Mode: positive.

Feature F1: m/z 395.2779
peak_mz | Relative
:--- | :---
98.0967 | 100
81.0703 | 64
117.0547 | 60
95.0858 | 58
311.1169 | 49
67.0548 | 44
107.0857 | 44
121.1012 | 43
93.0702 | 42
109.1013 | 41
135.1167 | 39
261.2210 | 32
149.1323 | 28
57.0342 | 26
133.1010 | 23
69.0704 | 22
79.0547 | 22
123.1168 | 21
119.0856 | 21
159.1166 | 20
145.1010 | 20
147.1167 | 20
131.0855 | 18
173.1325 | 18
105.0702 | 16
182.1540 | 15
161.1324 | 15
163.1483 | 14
Fragments with one fitting formula: 117.0547 C5H9O3+, 98.0967 C6H12N+, 81.0703 C6H9+. No formula scored well. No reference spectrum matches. It comes off at 7.1 min.

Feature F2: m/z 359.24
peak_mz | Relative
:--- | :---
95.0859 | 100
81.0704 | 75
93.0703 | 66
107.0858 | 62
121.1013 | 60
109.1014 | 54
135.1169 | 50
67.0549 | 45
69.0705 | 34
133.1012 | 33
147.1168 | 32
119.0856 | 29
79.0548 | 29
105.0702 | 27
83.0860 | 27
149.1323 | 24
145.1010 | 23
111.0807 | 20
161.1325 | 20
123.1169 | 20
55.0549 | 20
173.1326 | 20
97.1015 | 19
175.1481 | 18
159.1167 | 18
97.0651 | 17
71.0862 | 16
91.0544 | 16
Fragments with one fitting formula: 95.0859 C7H11+, 93.0703 C7H9+, 81.0704 C6H9+. No formula scored well. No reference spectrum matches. It comes off at 6.9 min.

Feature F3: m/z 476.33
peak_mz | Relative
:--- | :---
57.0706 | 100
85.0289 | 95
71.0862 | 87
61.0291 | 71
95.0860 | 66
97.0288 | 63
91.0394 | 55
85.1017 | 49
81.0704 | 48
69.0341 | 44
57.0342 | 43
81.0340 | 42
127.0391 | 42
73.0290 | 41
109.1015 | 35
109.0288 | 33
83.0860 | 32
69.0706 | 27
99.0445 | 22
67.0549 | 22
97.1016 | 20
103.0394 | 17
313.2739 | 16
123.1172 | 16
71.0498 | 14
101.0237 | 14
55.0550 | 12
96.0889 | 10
Fragments with one fitting formula: 85.0289 C4H5O2+, 71.0862 C5H11+, 57.0706 C4H9+. No formula scored well. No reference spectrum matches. It comes off at 6.5 min.

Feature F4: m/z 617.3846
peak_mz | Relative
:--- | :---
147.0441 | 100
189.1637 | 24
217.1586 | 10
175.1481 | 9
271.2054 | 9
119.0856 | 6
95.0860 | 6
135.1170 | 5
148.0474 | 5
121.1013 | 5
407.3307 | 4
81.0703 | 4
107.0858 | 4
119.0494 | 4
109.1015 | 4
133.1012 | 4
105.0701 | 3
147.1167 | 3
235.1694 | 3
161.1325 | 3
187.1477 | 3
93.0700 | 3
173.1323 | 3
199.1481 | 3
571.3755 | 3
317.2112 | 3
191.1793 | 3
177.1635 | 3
Fragments with one fitting formula: 119.0856 C9H11+, 95.0860 C7H11+. No formula scored well. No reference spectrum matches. It comes off at 6.6 min.

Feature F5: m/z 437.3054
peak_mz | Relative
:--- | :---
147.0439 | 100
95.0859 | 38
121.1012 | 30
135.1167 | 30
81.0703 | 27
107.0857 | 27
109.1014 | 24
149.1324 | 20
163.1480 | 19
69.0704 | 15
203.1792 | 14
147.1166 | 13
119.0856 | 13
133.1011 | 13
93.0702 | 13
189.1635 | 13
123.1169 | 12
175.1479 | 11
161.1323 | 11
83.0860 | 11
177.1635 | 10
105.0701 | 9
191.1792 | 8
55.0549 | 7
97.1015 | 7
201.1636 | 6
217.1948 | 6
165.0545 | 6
Fragments with one fitting formula: 107.0857 C8H11+, 95.0859 C7H11+, 81.0703 C6H9+. No formula scored well. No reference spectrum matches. It comes off at 6.7 min.

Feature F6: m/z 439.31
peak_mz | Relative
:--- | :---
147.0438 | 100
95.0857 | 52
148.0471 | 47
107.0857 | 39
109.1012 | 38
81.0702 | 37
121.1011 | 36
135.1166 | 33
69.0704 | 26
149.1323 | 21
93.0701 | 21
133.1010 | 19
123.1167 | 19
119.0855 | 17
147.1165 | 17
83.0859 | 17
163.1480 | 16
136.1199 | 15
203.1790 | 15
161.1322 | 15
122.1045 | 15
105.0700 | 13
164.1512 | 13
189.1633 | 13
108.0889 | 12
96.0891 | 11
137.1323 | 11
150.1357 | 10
Fragments with one fitting formula: 109.1012 C8H13+, 107.0857 C8H11+, 95.0857 C7H11+. No formula scored well. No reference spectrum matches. It comes off at 6.8 min.

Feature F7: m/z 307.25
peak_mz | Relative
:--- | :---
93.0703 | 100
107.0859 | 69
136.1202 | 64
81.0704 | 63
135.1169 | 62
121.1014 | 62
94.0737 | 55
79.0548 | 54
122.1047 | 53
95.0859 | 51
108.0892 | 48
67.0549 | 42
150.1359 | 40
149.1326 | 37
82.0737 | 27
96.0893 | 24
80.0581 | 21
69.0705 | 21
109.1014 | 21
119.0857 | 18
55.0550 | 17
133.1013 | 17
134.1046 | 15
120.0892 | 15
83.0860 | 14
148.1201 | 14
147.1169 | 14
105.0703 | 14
Fragments with one fitting formula: 107.0859 C8H11+, 93.0703 C7H9+, 81.0704 C6H9+. No formula scored well. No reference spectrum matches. It comes off at 6.6 min.

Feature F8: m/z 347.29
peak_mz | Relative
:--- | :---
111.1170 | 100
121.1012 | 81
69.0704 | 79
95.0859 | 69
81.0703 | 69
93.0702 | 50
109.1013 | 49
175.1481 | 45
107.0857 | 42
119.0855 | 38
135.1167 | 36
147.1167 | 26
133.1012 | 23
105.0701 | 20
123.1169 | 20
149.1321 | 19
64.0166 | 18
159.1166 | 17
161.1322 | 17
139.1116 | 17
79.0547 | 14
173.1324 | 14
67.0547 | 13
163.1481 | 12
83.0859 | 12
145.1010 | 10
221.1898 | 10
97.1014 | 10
Fragments with one fitting formula: 111.1170 C8H15+, 95.0859 C7H11+, 69.0704 C5H9+. No formula scored well. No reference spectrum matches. It comes off at 6.9 min.

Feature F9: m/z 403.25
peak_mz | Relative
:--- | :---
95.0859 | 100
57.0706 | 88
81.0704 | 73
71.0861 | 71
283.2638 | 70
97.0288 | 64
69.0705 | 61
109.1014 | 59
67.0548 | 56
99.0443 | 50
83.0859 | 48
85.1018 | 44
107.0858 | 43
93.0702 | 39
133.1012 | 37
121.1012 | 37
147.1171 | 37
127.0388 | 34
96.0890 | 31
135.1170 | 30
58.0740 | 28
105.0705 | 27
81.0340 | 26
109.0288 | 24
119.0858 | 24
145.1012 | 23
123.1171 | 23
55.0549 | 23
Fragments with one fitting formula: 95.0859 C7H11+, 81.0704 C6H9+, 57.0706 C4H9+. No formula scored well. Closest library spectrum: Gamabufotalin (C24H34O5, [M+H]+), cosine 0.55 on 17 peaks; too weak to name it. It comes off at 6.8 min.

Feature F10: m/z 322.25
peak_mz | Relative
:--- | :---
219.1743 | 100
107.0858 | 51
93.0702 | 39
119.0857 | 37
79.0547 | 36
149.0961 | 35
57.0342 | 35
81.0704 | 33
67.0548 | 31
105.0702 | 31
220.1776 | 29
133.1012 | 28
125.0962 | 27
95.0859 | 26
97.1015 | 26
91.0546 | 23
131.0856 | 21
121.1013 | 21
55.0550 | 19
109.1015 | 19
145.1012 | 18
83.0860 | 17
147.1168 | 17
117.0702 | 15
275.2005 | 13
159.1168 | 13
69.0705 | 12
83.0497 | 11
Fragments with one fitting formula: 119.0857 C9H11+, 107.0858 C8H11+, 93.0702 C7H9+. No formula scored well. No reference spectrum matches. It comes off at 6.8 min.

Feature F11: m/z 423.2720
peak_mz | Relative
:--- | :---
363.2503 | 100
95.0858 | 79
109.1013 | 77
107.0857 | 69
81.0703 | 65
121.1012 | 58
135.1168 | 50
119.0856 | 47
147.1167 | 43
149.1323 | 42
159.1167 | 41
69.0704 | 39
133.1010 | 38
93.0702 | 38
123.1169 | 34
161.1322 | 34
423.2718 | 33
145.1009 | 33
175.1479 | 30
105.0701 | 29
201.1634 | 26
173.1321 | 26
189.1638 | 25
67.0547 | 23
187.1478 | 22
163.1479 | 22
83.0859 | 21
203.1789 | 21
Fragments with one fitting formula: 109.1013 C8H13+, 107.0857 C8H11+, 95.0858 C7H11+. No formula scored well. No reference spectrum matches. It comes off at 6.9 min.

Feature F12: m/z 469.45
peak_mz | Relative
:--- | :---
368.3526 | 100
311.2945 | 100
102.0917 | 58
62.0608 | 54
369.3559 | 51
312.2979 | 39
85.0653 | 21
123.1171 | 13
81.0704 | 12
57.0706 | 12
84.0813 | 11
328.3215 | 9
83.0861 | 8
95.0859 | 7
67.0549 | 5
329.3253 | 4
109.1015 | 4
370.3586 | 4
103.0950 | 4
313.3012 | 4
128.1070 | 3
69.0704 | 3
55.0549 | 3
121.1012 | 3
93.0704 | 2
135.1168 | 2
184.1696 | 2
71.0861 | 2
Fragments with one fitting formula: 102.0917 C5H12NO+, 85.0653 C5H9O+, 62.0608 C2H8NO+. No formula scored well. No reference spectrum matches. It comes off at 6.7 min.

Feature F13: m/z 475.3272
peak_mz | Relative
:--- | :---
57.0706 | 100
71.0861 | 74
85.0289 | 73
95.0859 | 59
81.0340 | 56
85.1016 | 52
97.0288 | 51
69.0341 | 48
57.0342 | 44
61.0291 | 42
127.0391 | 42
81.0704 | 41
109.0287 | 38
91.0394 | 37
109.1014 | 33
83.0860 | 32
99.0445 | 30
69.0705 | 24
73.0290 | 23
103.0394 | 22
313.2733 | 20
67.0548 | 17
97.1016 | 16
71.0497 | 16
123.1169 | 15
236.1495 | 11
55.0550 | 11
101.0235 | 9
Fragments with one fitting formula: 85.0289 C4H5O2+, 71.0861 C5H11+, 57.0706 C4H9+. No formula scored well. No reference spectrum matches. It comes off at 6.5 min.

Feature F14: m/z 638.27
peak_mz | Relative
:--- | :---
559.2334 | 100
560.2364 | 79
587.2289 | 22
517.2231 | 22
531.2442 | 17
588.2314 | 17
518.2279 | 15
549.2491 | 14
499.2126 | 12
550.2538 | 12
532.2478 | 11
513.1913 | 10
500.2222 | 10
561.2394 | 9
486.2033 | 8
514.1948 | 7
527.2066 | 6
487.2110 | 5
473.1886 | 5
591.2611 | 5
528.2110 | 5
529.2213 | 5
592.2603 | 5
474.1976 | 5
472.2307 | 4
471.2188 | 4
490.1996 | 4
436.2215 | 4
No formula scored well. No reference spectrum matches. It comes off at 7.1 min.

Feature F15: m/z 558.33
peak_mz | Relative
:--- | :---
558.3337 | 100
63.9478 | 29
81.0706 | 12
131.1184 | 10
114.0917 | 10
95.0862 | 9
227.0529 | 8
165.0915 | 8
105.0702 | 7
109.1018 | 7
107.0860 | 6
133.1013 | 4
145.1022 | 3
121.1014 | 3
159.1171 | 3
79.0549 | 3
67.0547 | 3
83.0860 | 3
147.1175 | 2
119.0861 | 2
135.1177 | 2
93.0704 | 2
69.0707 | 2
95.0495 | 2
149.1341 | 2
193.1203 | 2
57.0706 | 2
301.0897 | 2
Fragments with one fitting formula: 131.1184 C6H15N2O+, 114.0917 C6H12NO+, 81.0706 C6H9+. No formula scored well. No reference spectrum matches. It comes off at 7.0 min.

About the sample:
Organism: Euphorbiaceae
MS platform: Q-Exactive Plus
Study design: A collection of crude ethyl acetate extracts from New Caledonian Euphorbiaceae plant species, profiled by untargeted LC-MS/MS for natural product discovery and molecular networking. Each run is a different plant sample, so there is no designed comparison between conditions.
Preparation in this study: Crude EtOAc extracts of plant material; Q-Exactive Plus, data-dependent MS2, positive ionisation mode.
Sample: setting: New Caledonia; extract: ethyl acetate; method: Q-Exactive Plus, ddMS2, positive mode; material: plant crude extract
Title: New Caledonian Euphorbiaceae part1
MassIVE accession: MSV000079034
